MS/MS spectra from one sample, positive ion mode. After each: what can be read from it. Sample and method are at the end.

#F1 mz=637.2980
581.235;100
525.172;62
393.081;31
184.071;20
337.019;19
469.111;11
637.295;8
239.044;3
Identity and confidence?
Precursor loses C4H8 to 581.235. Ranked ion formulas (unconfirmed): C34H46NaO10+ (92% of fragment height). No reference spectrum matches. Eluted at 42.6 min.

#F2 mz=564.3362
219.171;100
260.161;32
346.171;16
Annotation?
Ranked ion formulas (unconfirmed): C25H51NNaO11+ (95% of fragment height). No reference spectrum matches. Eluted at 43.5 min.

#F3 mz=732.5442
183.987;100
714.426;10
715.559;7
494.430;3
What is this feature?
Ranked ion formulas (unconfirmed): C40H80NO6P2+ (58% of fragment height). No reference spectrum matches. Eluted at 46.0 min.

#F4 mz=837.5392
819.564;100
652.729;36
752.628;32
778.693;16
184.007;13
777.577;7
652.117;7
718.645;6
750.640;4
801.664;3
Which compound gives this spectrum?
Ion formula probably C48H79NaO8P+. Another ion of the same compound would help confirm this. Much of the strong signal is not assigned to this ion. Eluted at 48.9 min.

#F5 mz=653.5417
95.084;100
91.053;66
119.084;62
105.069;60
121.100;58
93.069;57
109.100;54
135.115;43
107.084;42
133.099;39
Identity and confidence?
Ion formula probably C43H71O4+. The selected precursor is its M+2 isotope peak. Eluted at 49.7 min.

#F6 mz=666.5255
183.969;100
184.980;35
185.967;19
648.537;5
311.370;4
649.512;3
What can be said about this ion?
Likely inorganic or metal-containing ion. Confidence 0.65. Eluted at 50.8 min.

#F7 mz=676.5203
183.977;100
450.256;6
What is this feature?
Likely inorganic or metal-containing ion. Confidence 0.65. Eluted at 52.3 min.

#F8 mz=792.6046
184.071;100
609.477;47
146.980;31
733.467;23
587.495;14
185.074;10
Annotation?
Ion formula probably C43H85NO9P+. The selected precursor is its M+2 isotope peak. Eluted at 52.4 min.

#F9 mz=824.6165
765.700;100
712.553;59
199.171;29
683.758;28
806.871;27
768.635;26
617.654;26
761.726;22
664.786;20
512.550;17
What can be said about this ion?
Ion formula probably C47H87NO8P+. Eluted at 53.6 min.

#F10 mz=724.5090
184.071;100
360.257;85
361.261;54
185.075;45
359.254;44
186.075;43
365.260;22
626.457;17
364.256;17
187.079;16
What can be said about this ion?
No formula scored well. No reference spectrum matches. Eluted at 53.9 min.

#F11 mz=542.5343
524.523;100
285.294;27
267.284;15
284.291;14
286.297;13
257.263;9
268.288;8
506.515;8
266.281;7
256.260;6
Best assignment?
Precursor loses H2O to 524.523. No formula scored well. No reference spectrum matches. Eluted at 57.3 min.

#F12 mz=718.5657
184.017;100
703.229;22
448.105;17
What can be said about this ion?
Ion formula probably C40H79NO7P+. Eluted at 58.7 min.

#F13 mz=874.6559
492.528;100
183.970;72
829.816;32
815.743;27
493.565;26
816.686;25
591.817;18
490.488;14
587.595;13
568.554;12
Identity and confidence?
Ion formula probably C48H93NO10P+. This scan alone may not settle the call. Eluted at 61.3 min.

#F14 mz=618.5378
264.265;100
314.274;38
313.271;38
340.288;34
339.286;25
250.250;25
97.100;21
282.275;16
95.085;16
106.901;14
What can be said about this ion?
Small ions: 97.100 C7H13+, 95.085 C7H11+. No formula scored well. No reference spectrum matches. Eluted at 61.6 min.

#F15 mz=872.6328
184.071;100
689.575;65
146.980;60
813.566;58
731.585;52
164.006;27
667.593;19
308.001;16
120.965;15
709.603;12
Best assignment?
Ion formula probably C48H91NO10P+. Confidence 0.75. Eluted at 62.8 min.
Peak formulas, by exact mass: 813.566 C45H82O10P+; 731.585 C45H79O7+; 146.980 C3HNO6+•

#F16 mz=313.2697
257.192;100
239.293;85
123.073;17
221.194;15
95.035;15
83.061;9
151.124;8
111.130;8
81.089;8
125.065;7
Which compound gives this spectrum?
Small ions: 83.061 C4H7N2+. No formula scored well. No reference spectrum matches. Eluted at 63.2 min.

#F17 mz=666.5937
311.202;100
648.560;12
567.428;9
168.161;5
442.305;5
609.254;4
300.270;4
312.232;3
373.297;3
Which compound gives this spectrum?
Ranked ion formulas (unconfirmed): C43H76N3O2+ (62% of fragment height). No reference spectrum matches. Eluted at 63.8 min.

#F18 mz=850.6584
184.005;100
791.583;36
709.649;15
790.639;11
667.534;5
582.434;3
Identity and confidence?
Precursor loses C3H9N to 791.583, C2H4O2 to 790.639. No formula scored well. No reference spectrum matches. Eluted at 63.9 min.

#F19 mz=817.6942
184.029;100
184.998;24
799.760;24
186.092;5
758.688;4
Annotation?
Ion formula probably C47H96N2O6P+. The selected precursor is its M+2 isotope peak. Confidence 0.53. Eluted at 64.2 min.

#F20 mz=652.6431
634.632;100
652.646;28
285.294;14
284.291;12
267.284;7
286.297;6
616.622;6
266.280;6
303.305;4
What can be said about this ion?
Precursor loses H2O to 634.632. Ranked ion formulas (unconfirmed): C42H86NOS+ (30% of fragment height). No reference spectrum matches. Eluted at 64.5 min.

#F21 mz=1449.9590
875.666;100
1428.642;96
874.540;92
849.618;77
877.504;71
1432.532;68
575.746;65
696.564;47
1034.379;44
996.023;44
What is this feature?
Ion formula probably C80H137O22+. Much of the strong signal is not assigned to this ion. Eluted at 64.7 min.

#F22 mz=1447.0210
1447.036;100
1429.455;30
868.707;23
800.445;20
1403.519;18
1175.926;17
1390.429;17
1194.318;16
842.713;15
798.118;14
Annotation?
No formula scored well. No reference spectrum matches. Eluted at 68.0 min.

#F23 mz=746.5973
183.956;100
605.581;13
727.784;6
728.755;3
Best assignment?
Ion formula probably C42H86NO5P2+. Confidence 0.67. Eluted at 70.3 min.
Peak formulas, by exact mass: 183.956 C2H4NO5P2+

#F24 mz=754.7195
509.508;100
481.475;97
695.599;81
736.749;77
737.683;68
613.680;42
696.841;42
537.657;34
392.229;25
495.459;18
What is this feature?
Ion formula probably C52H93NNa+. Eluted at 70.9 min.

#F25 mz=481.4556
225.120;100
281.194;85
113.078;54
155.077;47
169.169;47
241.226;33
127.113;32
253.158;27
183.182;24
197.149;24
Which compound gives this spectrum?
Small ions: 169.169 C10H21N2+. No formula scored well. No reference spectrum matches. Eluted at 70.9 min.

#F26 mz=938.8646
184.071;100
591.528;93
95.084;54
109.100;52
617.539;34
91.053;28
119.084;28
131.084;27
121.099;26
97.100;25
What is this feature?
No formula scored well. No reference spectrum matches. Eluted at 71.0 min.

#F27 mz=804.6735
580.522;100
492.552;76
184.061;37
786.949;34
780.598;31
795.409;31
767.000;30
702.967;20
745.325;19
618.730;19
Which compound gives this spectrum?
Ion formula probably C46H93NO7P+. The selected precursor is its M+2 isotope peak. Eluted at 71.8 min.

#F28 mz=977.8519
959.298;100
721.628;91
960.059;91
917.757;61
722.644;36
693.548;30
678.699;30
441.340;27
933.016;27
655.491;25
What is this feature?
Ion formula probably C64H113O6+. Eluted at 72.0 min.

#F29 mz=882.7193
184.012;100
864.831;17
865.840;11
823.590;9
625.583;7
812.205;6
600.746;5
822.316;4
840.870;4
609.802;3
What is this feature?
Ion formula probably C52H99NO7P+. The selected precursor is its M+2 isotope peak. Eluted at 74.3 min.

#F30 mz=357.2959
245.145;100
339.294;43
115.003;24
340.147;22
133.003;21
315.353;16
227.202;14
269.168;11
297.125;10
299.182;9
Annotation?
Small ions: 115.003 C4H3O4+. No formula scored well. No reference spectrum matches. Eluted at 75.9 min.

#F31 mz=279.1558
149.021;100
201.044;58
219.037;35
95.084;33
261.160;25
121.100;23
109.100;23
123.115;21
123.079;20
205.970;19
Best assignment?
Ion formula probably C14H24NaO4+. This scan alone may not settle the call. Eluted at 77.3 min.

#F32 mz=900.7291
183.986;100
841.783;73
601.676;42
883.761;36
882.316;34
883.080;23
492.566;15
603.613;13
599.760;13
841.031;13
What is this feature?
Ion formula probably C52H101NO8P+. The selected precursor is its M+2 isotope peak. Eluted at 79.6 min.

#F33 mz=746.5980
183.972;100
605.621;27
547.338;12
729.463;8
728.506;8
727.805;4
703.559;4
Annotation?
Ranked ion formulas (unconfirmed): C42H86NO5P2+ (40% of fragment height). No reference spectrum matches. Eluted at 80.9 min.

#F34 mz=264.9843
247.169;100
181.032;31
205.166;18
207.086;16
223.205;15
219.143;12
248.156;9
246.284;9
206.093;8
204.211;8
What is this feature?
Likely inorganic or metal-containing ion. This scan alone may not settle the call. Confidence 0.78. Eluted at 81.5 min.

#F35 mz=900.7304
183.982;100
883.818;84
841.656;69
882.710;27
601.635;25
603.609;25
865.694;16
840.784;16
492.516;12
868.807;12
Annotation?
Precursor loses H2O + NH3 to 865.694, C3H9N to 841.656. No formula scored well. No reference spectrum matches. Eluted at 85.7 min.

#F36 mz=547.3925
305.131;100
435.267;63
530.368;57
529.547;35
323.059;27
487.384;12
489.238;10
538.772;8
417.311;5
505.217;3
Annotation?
Ranked ion formulas (unconfirmed): C32H55N2O3S+ (50% of fragment height). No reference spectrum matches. Eluted at 89.3 min.

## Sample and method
Sample origin: Homo sapiens
Instrument: LTQ Orbitrap Velos
Preparation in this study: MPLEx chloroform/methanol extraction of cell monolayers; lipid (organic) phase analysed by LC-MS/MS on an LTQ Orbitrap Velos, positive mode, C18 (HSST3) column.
Strain: Calu-3
Time: 7 h
Method: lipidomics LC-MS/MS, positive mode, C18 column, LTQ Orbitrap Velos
Material: cultured lung cells, lipid extract
Extract: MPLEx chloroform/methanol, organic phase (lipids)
Treatment: mock infection
Data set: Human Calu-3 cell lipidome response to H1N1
